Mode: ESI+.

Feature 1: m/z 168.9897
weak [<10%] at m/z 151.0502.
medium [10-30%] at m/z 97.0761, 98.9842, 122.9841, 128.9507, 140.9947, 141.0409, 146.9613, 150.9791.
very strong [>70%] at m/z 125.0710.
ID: Composition C3H6O6P+; not identified further. This scan alone may not settle the call. Much of the strong signal is not assigned to this ion. RT 0.4 min.

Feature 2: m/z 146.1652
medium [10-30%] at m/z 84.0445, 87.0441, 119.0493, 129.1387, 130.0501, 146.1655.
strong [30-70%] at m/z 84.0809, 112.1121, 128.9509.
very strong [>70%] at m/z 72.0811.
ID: [M+H]+ of C7H19N3, probably spermidine, NCCCCNCCCN. Much of the strong signal is not assigned to this ion. RT 0.5 min.

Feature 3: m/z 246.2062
weak [<10%] at m/z 193.9300.
medium [10-30%] at m/z 70.0655 [C4H8N+ (C9H20O3 lost)], 72.0811 [C4H10N+ (C9H18O3 lost)], 84.0808 [C5H10N+ (C8H18O3 lost)], 102.0914 [C5H12NO+ (C8H16O2 lost)], 106.0864 [C4H12NO2+ (C9H16O lost)], 118.0864 [C5H12NO2+ (C8H16O lost)].
strong [30-70%] at m/z 86.0966 [C5H12N+ (C8H16O3 lost)], 146.1177 [C7H16NO2+ (C6H12O lost)].
very strong [>70%] at m/z 246.2062 [precursor].
ID: Ion formula probably C13H28NO3+. Estimated probability 0.59. RT 0.4 min.

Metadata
Sample origin: Mus musculus
Mass spectrometer: Q Exactive
Preparation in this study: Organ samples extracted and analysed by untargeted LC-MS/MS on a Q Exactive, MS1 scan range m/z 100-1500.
Sex: female
Data set: ABX 3D Mouse Plates 22-28
